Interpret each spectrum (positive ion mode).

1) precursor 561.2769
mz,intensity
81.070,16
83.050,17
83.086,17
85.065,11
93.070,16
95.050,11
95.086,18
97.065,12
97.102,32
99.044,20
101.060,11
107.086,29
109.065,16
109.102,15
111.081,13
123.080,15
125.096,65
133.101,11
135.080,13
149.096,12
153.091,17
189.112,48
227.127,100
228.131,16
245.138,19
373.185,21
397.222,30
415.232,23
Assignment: By mass alone: 111.081 C7H11O+, 109.102 C8H13+, 109.065 C7H9O+, 107.086 C8H11+, 101.060 C5H9O2+, 99.044 C5H7O2+, 97.102 C7H13+, 97.065 C6H9O+, 95.086 C7H11+, 95.050 C6H7O+, 93.070 C7H9+, 85.065 C5H9O+, 83.086 C6H11+, 83.050 C5H7O+, 81.070 C6H9+. Ranked ion formulas (unconfirmed): C24H41N4O11+ (score 0.10, explains 96%). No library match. Observed at 4.5 min.

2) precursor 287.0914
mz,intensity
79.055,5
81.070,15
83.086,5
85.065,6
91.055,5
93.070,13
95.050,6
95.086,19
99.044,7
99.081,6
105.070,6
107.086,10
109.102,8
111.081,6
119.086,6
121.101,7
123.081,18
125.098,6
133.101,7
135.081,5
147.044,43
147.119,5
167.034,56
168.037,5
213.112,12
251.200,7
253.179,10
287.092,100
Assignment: Likely Sakuranetin, COc1cc(O)c2c(c1)OC(c1ccc(O)cc1)CC2=O (C16H14O5, [M+H]+). Confidence 0.77. Observed at 4.5 min.
Fragment ions: 287.092 C16H15O5+ precursor | 167.034 C8H7O4+ | 147.044 C9H7O2+ | 119.086 C9H11+ | 107.086 C8H11+ | 105.070 C8H9+ | 99.044 C5H7O2+ | 95.050 C6H7O+ | 93.070 C7H9+ | 91.055 C7H7+ benzyl/tropylium | 85.065 C5H9O+ | 81.070 C6H9+ | 79.055 C6H7+
Chance of each structure for C16H14O5 [M+H]+: Sakuranetin, COc1cc(O)c2c(c1)OC(c1ccc(O)cc1)CC2=O: 0.77 | Helichrysetin, COc1cc(O)cc(O)c1C(=O)C=Cc1ccc(O)cc1: 0.06 | COc1cc(O)cc2c1C(=O)CC(c1ccc(O)cc1)O2: 0.06 | Poriol, Cc1c(O)cc2c(c1O)C(=O)CC(c1ccc(O)cc1)O2: 0.04 | something else: 0.07

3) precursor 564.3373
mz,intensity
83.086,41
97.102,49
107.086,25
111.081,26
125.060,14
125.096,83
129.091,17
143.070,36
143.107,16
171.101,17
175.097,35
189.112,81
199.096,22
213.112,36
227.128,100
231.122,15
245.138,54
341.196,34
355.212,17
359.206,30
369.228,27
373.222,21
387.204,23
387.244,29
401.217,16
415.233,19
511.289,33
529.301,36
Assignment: Tentative composition C27H50NO11+. Observed at 4.5 min.
Fragment ions: 529.301 C27H45O10+ | 511.289 C27H43O9+ | 415.233 C21H35O8+ | 401.217 C20H33O8+ | 373.222 C19H33O7+ | 369.228 C20H33O6+ | 359.206 C18H31O7+ | 355.212 C19H31O6+ | 341.196 C18H29O6+ | 245.138 C12H21O5+ | 231.122 C11H19O5+ | 227.128 C12H19O4+ | 213.112 C11H17O4+ | 199.096 C10H15O4+ | 189.112 C9H17O4+ | 175.097 C8H15O4+ | 171.101 C9H15O3+ | 143.107 C8H15O2+ | 143.070 C7H11O3+ | 129.091 C7H13O2+ | 125.060 C7H9O2+ | 111.081 C7H11O+ | 107.086 C8H11+ | 97.102 C7H13+ | 83.086 C6H11+

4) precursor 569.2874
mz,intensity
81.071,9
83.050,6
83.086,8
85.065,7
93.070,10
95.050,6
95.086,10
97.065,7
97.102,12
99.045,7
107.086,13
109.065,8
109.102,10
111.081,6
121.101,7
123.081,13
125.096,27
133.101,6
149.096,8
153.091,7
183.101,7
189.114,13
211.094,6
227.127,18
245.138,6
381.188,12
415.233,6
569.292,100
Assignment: By mass alone: 111.081 C7H11O+, 109.102 C8H13+, 109.065 C7H9O+, 107.086 C8H11+, 99.045 C5H7O2+, 97.102 C7H13+, 97.065 C6H9O+, 95.086 C7H11+, 95.050 C6H7O+, 93.070 C7H9+, 85.065 C5H9O+, 83.086 C6H11+, 83.050 C5H7O+, 81.071 C6H9+. No formula scored well. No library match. Observed at 4.5 min.

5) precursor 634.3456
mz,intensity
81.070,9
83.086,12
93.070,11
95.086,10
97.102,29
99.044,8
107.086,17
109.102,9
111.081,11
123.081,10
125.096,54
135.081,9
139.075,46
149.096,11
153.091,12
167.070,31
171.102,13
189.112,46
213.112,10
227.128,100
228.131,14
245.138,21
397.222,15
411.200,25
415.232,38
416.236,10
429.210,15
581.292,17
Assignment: Tentative composition C30H52NO13+. Confidence 0.69. Observed at 4.5 min.
Fragment ions: 429.210 C21H33O9+ | 415.232 C21H35O8+ | 411.200 C21H31O8+ | 397.222 C21H33O7+ | 245.138 C12H21O5+ | 227.128 C12H19O4+ | 213.112 C11H17O4+ | 189.112 C9H17O4+ | 171.102 C9H15O3+ | 167.070 C9H11O3+ | 139.075 C8H11O2+ | 111.081 C7H11O+ | 109.102 C8H13+ | 107.086 C8H11+ | 99.044 C5H7O2+ | 97.102 C7H13+ | 95.086 C7H11+ | 93.070 C7H9+ | 83.086 C6H11+ | 81.070 C6H9+

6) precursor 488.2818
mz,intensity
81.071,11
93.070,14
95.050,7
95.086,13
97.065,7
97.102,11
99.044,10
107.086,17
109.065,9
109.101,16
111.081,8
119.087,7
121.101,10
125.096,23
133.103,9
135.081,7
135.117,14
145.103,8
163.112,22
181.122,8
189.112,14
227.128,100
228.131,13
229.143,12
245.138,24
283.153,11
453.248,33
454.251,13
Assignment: By mass alone: 135.117 C10H15+, 111.081 C7H11O+, 109.101 C8H13+, 109.065 C7H9O+, 107.086 C8H11+, 99.044 C5H7O2+, 97.102 C7H13+, 97.065 C6H9O+, 95.086 C7H11+, 95.050 C6H7O+, 93.070 C7H9+, 81.071 C6H9+. No formula scored well. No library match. Observed at 4.5 min.

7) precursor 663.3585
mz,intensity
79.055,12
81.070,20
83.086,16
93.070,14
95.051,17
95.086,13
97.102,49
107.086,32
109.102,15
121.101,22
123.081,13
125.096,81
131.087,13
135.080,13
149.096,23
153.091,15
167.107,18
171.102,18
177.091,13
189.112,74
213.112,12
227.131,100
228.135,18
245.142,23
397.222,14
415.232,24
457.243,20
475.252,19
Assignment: C32H55O14+; most likely C32H54O14 as [M+H]+. No structure assigned. Confidence 0.89. Observed at 4.5 min.
Fragment ions: 475.252 C23H39O10+ | 457.243 C23H37O9+ | 415.232 C21H35O8+ | 397.222 C21H33O7+ | 213.112 C11H17O4+ | 189.112 C9H17O4+ | 177.091 C11H13O2+ | 171.102 C9H15O3+ | 167.107 C10H15O2+ | 109.102 C8H13+ | 107.086 C8H11+ | 97.102 C7H13+ | 95.086 C7H11+ | 93.070 C7H9+ | 83.086 C6H11+ | 81.070 C6H9+ | 79.055 C6H7+

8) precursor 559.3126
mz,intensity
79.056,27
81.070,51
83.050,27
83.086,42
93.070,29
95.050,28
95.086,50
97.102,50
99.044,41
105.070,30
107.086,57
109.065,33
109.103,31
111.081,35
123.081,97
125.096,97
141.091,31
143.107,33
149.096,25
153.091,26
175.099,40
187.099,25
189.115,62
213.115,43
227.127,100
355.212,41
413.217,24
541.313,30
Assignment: By mass alone: 141.091 C8H13O2+, 111.081 C7H11O+, 109.065 C7H9O+, 107.086 C8H11+, 105.070 C8H9+, 99.044 C5H7O2+, 97.102 C7H13+, 95.086 C7H11+, 95.050 C6H7O+, 93.070 C7H9+, 83.086 C6H11+, 83.050 C5H7O+, 81.070 C6H9+. No formula scored well. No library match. Observed at 4.5 min.

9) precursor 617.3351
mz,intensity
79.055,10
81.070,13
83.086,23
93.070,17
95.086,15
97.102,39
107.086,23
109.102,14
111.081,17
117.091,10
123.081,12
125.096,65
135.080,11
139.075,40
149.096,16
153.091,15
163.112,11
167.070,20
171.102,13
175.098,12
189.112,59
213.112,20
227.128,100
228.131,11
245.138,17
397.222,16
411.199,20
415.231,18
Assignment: By mass alone: 171.102 C9H15O3+, 163.112 C11H15O+, 117.091 C6H13O2+, 111.081 C7H11O+, 109.102 C8H13+, 107.086 C8H11+, 97.102 C7H13+, 95.086 C7H11+, 93.070 C7H9+, 83.086 C6H11+, 81.070 C6H9+, 79.055 C6H7+. No formula scored well. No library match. Observed at 4.5 min.

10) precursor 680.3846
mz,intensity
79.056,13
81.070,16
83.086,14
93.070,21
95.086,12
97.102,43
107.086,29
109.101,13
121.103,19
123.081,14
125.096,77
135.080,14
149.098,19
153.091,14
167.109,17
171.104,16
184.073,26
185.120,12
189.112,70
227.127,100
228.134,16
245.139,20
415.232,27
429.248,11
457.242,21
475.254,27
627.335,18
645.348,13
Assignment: Tentative composition C32H58NO14+. Observed at 4.5 min.
Fragment ions: 645.348 C32H53O13+ | 627.335 C32H51O12+ | 475.254 C23H39O10+ | 457.242 C23H37O9+ | 429.248 C22H37O8+ | 415.232 C21H35O8+ | 245.139 C12H21O5+ | 227.127 C12H19O4+ | 189.112 C9H17O4+ | 185.120 C13H15N+• | 184.073 C9H12O4+• | 171.104 C12H13N+• | 109.101 C8H13+ | 107.086 C8H11+ | 97.102 C7H13+ | 95.086 C7H11+ | 93.070 C7H9+ | 83.086 C6H11+ | 81.070 C6H9+

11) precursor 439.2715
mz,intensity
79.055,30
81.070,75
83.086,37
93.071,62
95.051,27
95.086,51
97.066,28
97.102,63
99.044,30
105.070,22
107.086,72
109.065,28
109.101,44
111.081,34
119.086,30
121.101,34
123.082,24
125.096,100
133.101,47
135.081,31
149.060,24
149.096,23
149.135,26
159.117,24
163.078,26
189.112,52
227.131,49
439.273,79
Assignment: By mass alone: 159.117 C12H15+, 119.086 C9H11+, 111.081 C7H11O+, 109.101 C8H13+, 109.065 C7H9O+, 107.086 C8H11+, 105.070 C8H9+, 99.044 C5H7O2+, 97.102 C7H13+, 95.086 C7H11+, 83.086 C6H11+, 81.070 C6H9+, 79.055 C6H7+. No formula scored well. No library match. Observed at 4.5 min.

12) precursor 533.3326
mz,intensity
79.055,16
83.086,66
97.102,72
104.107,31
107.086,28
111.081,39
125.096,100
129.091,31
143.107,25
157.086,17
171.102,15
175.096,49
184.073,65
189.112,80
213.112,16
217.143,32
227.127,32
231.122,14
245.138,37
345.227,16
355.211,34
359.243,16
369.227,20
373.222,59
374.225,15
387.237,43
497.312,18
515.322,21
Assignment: Precursor loses H2O to 515.322, 2 H2O to 497.312. By mass alone: 157.086 C8H13O3+, 143.107 C8H15O2+, 129.091 C7H13O2+, 111.081 C7H11O+, 107.086 C8H11+, 104.107 C5H14NO+, 97.102 C7H13+, 83.086 C6H11+, 79.055 C6H7+. Possible markers: 104.107 (choline). Ranked ion formulas (unconfirmed): C28H45N4O6+ (score 0.13, explains 100%). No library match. Observed at 4.5 min.

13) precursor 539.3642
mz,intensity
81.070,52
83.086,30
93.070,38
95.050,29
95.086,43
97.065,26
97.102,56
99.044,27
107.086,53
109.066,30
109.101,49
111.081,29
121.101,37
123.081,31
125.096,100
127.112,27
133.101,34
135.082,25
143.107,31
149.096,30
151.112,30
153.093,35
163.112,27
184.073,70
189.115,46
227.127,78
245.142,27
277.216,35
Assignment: By mass alone: 163.112 C11H15O+, 143.107 C8H15O2+, 127.112 C8H15O+, 111.081 C7H11O+, 109.101 C8H13+, 107.086 C8H11+, 99.044 C5H7O2+, 97.102 C7H13+, 97.065 C6H9O+, 95.086 C7H11+, 95.050 C6H7O+, 93.070 C7H9+, 83.086 C6H11+, 81.070 C6H9+. No formula scored well. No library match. Observed at 4.5 min.

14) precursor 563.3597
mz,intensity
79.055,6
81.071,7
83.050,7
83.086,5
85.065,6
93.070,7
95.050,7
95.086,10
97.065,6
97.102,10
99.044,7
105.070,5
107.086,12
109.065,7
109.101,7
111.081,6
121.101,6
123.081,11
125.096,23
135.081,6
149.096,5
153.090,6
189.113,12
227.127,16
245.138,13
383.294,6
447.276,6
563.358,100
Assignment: By mass alone: 111.081 C7H11O+, 109.101 C8H13+, 109.065 C7H9O+, 107.086 C8H11+, 105.070 C8H9+, 99.044 C5H7O2+, 97.102 C7H13+, 97.065 C6H9O+, 95.086 C7H11+, 95.050 C6H7O+, 93.070 C7H9+, 85.065 C5H9O+, 83.086 C6H11+, 83.050 C5H7O+, 81.071 C6H9+, 79.055 C6H7+. Ranked ion formulas (unconfirmed): C32H51O8+ (score 0.19, explains 94%). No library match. Observed at 4.5 min.

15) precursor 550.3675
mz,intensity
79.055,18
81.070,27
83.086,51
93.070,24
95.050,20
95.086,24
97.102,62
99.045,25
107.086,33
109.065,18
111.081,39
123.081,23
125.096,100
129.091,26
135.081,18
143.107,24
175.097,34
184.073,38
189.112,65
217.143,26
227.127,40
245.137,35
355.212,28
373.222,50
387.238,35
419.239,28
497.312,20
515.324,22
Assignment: By mass alone: 129.091 C7H13O2+, 111.081 C7H11O+, 109.065 C7H9O+, 107.086 C8H11+, 99.045 C5H7O2+, 97.102 C7H13+, 95.086 C7H11+, 95.050 C6H7O+, 93.070 C7H9+, 83.086 C6H11+, 81.070 C6H9+, 79.055 C6H7+. No formula scored well. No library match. Observed at 4.5 min.

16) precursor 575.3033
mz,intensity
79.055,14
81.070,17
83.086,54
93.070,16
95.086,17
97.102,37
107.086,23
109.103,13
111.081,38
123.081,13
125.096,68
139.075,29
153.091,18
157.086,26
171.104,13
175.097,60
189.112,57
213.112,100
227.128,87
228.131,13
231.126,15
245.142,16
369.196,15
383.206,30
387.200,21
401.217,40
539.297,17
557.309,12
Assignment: Tentative composition C28H47O12+. Observed at 4.6 min.
Fragment ions: 401.217 C20H33O8+ | 387.200 C19H31O8+ | 383.206 C20H31O7+ | 227.128 C12H19O4+ | 213.112 C11H17O4+ | 189.112 C9H17O4+ | 175.097 C8H15O4+ | 157.086 C8H13O3+ | 139.075 C8H11O2+ | 111.081 C7H11O+ | 107.086 C8H11+ | 97.102 C7H13+ | 95.086 C7H11+ | 93.070 C7H9+ | 83.086 C6H11+ | 81.070 C6H9+ | 79.055 C6H7+

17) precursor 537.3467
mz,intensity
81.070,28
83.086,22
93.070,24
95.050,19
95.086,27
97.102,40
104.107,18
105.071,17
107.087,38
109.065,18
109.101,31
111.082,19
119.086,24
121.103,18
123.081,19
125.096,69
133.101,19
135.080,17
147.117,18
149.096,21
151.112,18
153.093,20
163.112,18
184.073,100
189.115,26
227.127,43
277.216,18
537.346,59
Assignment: By mass alone: 151.112 C10H15O+, 147.117 C11H15+, 119.086 C9H11+, 109.101 C8H13+, 109.065 C7H9O+, 104.107 C5H14NO+, 97.102 C7H13+, 95.086 C7H11+, 95.050 C6H7O+, 93.070 C7H9+, 83.086 C6H11+, 81.070 C6H9+. Possible markers: 104.107 (choline). No formula scored well. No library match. Observed at 4.6 min.

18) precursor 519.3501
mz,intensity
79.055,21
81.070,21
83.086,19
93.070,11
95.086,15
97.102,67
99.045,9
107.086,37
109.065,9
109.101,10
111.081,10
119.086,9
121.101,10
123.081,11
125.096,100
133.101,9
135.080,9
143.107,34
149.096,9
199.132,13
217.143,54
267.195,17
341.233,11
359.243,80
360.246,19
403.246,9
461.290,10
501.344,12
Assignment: Tentative composition C27H51O9+. Observed at 4.6 min.
Fragment ions: 501.344 C27H49O8+ | 359.243 C19H35O6+ | 341.233 C19H33O5+ | 267.195 C16H27O3+ | 217.143 C11H21O4+ | 199.132 C11H19O3+ | 143.107 C8H15O2+ | 119.086 C9H11+ | 111.081 C7H11O+ | 109.101 C8H13+ | 109.065 C7H9O+ | 107.086 C8H11+ | 99.045 C5H7O2+ | 97.102 C7H13+ | 95.086 C7H11+ | 93.070 C7H9+ | 83.086 C6H11+ | 81.070 C6H9+ | 79.055 C6H7+

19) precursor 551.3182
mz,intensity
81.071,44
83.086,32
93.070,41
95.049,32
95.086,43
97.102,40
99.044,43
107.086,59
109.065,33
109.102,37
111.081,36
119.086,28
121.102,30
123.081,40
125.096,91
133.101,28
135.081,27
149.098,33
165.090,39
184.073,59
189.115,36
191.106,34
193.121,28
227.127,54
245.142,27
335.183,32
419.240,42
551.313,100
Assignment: By mass alone: 119.086 C9H11+, 111.081 C7H11O+, 109.102 C8H13+, 109.065 C7H9O+, 107.086 C8H11+, 99.044 C5H7O2+, 97.102 C7H13+, 95.086 C7H11+, 95.049 C6H7O+, 93.070 C7H9+, 83.086 C6H11+, 81.071 C6H9+. No formula scored well. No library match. Observed at 4.6 min.

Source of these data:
Organism listed for the study: Bike
Instrument: Q Exactive
Study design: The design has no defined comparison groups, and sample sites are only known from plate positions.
Preparation in this study: Surfaces swabbed with prewashed 50% ethanol swabs; data-dependent MS/MS on a Q Exactive.
Run details: extract: 50% ethanol swab; material: swab of bike, helmet or lock surface; setting: bike and helmet surfaces
Title: Wide MS Course Human Habitat Group 1
Repository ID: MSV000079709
